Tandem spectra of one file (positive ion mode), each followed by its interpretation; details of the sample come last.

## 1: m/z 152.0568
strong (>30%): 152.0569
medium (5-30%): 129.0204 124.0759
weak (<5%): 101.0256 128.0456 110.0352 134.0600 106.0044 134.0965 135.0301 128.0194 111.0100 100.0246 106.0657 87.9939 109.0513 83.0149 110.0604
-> Ion formula C5H6N5O+; adduct and structure open. tR 43 s.

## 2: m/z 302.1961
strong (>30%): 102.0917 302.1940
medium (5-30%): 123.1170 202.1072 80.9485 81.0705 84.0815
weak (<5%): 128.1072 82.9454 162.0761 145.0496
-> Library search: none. Candidate ion formulas, none certain: C15H28NO5+ (score 0.88, explains 73%). If right, neutral C15H27NO5, [M+H]+. Assuming C15H28NO5+: assigned ions: 202.1072 C9H16NO4+, 128.1072 C7H14NO+, 123.1170 C9H15+, 102.0917 C5H12NO+, 84.0815 C5H10N+, 81.0705 C6H9+. tR 41 s.

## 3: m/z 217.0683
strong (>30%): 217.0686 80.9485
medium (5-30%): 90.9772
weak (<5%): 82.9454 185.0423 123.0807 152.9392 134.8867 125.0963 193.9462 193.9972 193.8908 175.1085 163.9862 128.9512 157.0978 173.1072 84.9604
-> Likely inorganic or metal-containing ion. tR 44 s.

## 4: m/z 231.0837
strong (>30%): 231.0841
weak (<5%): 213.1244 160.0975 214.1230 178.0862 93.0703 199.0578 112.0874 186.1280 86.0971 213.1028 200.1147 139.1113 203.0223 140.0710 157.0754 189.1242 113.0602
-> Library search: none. Formula: undetermined. Precursor loses CH4O to 199.0578. By mass alone: 140.0710 C7H10NO2+, 93.0703 C7H9+. tR 62 s.

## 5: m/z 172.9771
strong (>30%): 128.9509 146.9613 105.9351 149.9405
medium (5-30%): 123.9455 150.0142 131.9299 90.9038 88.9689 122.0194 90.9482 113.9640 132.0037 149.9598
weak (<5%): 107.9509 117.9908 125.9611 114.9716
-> Likely inorganic or metal-containing ion. tR 47 s.

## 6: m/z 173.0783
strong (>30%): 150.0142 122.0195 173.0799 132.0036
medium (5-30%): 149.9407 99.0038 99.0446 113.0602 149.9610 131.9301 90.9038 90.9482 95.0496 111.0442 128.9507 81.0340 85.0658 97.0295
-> Tentative composition C6H14NaO4+. Much of the strong signal is not assigned to this ion. tR 65 s.

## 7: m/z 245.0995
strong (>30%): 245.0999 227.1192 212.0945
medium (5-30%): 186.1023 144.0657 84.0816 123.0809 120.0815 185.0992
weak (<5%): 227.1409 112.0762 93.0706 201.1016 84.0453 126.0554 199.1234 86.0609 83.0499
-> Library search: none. Formula: undetermined. By mass alone: 126.0554 C6H8NO2+, 112.0762 C6H10NO+. tR 55 s.

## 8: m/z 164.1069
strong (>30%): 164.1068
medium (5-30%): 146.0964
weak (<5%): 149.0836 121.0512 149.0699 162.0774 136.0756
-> Ion C10H14NO+, likely [M+H]+ of C10H13NO; structure open. tR 68 s.
Annotated peaks: m/z 136.0756 C8H10NO+ (C2H4 lost) | m/z 146.0964 C10H12N+ (H2O lost) | m/z 149.0836 C9H11NO+• | m/z 164.1068 precursor

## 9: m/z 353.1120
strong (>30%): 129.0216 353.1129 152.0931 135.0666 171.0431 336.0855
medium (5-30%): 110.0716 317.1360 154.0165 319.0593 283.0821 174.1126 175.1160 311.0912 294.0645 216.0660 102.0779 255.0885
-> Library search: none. Candidate ion formulas, none certain: C14H18ClN6O3+ (score 0.18, explains 84%); C18H14N6NaO+ (score 0.12, explains 71%). Precursor loses NH3 to 336.0855, HCl to 317.1360. By mass alone: 174.1126 C8H16NO3+, 152.0931 C6H10N5+, 135.0666 C6H7N4+, 110.0716 C5H8N3+. tR 55 s.

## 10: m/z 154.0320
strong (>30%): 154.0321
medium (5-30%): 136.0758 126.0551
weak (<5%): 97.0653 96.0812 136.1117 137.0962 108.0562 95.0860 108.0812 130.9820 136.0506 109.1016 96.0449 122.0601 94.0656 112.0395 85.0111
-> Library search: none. Formula: undetermined. By mass alone: 122.0601 C7H8NO+, 108.0562 C5H6N3+, 96.0449 C5H6NO+. tR 62 s.

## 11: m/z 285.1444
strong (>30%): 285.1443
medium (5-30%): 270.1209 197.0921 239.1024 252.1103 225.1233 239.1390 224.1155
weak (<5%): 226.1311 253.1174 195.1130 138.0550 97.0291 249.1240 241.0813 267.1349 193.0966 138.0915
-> [M+H]+ of C13H20N2O5, probably Palythene, CC=CNC1=C(OC)C(=NCC(=O)O)CC(O)(CO)C1. tR 53 s.
Annotated peaks: m/z 97.0291 C5H5O2+ (C8H16N2O3 lost) | m/z 138.0550 C7H8NO2+ (C6H13NO3 lost) | m/z 138.0915 C8H12NO+ (C5H9NO4 lost) | m/z 193.0966 C10H13N2O2+ (C3H8O3 lost) | m/z 195.1130 C10H15N2O2+ (C3H6O3 lost) | m/z 197.0921 C9H13N2O3+ (C4H8O2 lost) | m/z 224.1155 C11H16N2O3+• | m/z 225.1233 C11H17N2O3+ (C2H4O2 lost) | m/z 226.1311 C11H18N2O3+• | m/z 239.1024 C11H15N2O4+ (C2H6O lost) | m/z 239.1390 C12H19N2O3+ (CH2O2 lost) | m/z 249.1240 C13H17N2O3+ (2 H2O lost) | m/z 252.1103 C12H16N2O4+• | m/z 267.1349 C13H19N2O4+ (H2O lost) | m/z 270.1209 C12H18N2O5+• | m/z 285.1443 precursor
Ranked candidates for C13H20N2O5 [M+H]+: 76% Palythene, CC=CNC1=C(OC)C(=NCC(=O)O)CC(O)(CO)C1 | 24% other

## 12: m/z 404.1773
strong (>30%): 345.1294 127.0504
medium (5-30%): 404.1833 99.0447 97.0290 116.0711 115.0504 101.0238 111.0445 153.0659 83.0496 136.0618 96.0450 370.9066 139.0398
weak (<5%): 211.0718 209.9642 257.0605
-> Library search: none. Formula: undetermined. By mass alone: 153.0659 C7H9N2O2+, 136.0618 C5H6N5+, 127.0504 C5H7N2O2+, 116.0711 C5H10NO2+, 115.0504 C4H7N2O2+, 111.0445 C6H7O2+, 101.0238 C4H5O3+, 99.0447 C5H7O2+, 97.0290 C5H5O2+, 96.0450 C5H6NO+, 83.0496 C5H7O+. tR 59 s.

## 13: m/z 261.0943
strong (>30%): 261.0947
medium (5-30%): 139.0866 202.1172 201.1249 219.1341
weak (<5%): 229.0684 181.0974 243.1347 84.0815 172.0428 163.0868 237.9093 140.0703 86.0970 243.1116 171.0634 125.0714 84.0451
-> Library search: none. Formula: undetermined. Precursor loses CH4O to 229.0684. By mass alone: 139.0866 C7H11N2O+, 125.0714 C6H9N2O+. tR 54 s.

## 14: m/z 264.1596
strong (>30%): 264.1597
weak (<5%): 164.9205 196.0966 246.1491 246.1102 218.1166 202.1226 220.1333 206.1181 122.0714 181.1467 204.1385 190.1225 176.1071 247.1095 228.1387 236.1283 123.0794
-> Tentative composition C15H22NO3+. This ion alone may not settle the call. tR 41 s.
Annotated peaks: m/z 176.1071 C11H14NO+ (C4H8O2 lost) | m/z 190.1225 C12H16NO+ (C3H6O2 lost) | m/z 196.0966 C10H14NO3+ (C5H8 lost) | m/z 202.1226 C13H16NO+ (C2H6O2 lost) | m/z 204.1385 C13H18NO+ (C2H4O2 lost) | m/z 206.1181 C12H16NO2+ (C3H6O lost) | m/z 220.1333 C13H18NO2+ (C2H4O lost) | m/z 228.1387 C15H18NO+ (2 H2O lost) | m/z 236.1283 C13H18NO3+ (C2H4 lost) | m/z 246.1491 C15H20NO2+ (H2O lost) | m/z 264.1597 precursor

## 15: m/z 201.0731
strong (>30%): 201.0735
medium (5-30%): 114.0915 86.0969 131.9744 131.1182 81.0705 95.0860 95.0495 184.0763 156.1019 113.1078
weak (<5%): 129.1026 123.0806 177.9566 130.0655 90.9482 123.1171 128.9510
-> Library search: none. Formula: undetermined. tR 70 s.

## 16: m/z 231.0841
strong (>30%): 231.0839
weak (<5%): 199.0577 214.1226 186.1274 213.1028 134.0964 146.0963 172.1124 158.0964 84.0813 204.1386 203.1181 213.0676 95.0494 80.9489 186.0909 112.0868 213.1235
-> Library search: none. Formula: undetermined. Precursor loses CH4O to 199.0577. By mass alone: 158.0964 C11H12N+, 112.0868 C5H10N3+, 95.0494 C6H7O+, 84.0813 C5H10N+. tR 40 s.

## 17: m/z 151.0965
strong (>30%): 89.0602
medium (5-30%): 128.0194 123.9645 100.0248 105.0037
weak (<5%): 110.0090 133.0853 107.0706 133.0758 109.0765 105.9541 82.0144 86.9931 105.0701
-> [M+H]+ of C6H14O4, probably Triethylene glycol, OCCOCCOCCO. Class: Organooxygen compounds. tR 61 s.
Annotated peaks: m/z 89.0602 C4H9O2+ (C2H6O2 lost)
Ranked candidates for C6H14O4 [M+H]+: 80% Triethylene glycol, OCCOCCOCCO | 20% other

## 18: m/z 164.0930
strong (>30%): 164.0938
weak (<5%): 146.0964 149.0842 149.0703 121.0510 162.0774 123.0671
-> Ion formula C7H10N5+; adduct and structure open. tR 68 s.

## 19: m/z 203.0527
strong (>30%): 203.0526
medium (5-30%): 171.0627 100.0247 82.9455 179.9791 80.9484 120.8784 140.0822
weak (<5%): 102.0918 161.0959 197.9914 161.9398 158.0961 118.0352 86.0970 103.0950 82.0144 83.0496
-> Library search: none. Formula: undetermined. tR 42 s.

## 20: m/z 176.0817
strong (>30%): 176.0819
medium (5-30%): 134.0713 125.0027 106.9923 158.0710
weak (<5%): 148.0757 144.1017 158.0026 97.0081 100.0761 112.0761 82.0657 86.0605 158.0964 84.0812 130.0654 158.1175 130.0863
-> Ion C9H10N3O+, likely [M+H]+ of C9H9N3O; structure open. tR 63 s.

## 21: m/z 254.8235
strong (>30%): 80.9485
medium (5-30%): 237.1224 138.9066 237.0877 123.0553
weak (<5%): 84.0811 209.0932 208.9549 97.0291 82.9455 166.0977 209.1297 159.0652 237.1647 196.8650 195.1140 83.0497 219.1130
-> Likely inorganic or metal-containing ion. tR 38 s.

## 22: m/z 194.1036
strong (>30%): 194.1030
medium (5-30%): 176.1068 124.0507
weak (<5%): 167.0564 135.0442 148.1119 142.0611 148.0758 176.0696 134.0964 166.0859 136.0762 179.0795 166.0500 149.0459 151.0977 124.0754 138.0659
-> Ion formula C8H12N5O+; adduct and structure open. This scan alone may not settle the call. tR 66 s.

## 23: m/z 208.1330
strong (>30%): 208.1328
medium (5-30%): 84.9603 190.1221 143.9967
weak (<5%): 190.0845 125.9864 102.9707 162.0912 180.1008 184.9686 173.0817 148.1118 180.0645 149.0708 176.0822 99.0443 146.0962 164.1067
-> Tentative composition C12H18NO2+. This spectrum alone may not be enough to confirm it. tR 70 s.

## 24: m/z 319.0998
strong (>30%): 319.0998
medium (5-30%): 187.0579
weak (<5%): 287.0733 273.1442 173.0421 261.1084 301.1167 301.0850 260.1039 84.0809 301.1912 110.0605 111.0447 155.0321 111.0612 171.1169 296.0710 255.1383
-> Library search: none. Formula: undetermined. Precursor loses CH4O to 287.0733, C5H8O4 to 187.0579, C6H10O4 to 173.0421. By mass alone: 171.1169 C13H15+, 111.0447 C6H7O2+, 110.0605 C6H8NO+, 84.0809 C5H10N+. tR 54 s.

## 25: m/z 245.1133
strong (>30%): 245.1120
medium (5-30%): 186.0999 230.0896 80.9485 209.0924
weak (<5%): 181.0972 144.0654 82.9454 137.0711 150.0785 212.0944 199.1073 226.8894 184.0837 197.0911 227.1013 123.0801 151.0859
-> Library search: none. Formula: undetermined. Precursor loses 2 H2O to 209.0924, CH2O2 + H2O to 181.0972. By mass alone: 144.0654 C6H10NO3+, 137.0711 C7H9N2O+. tR 42 s.

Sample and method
Source given for the study: environmental samples
MS platform: Q Exactive
Storage ph: 7
Time: 20 h
Material: seawater extracted on PPL resin
Treatment: xenobiotic mix spike
Dose: 1 ng
Setting: coastal seawater pier
Dataset: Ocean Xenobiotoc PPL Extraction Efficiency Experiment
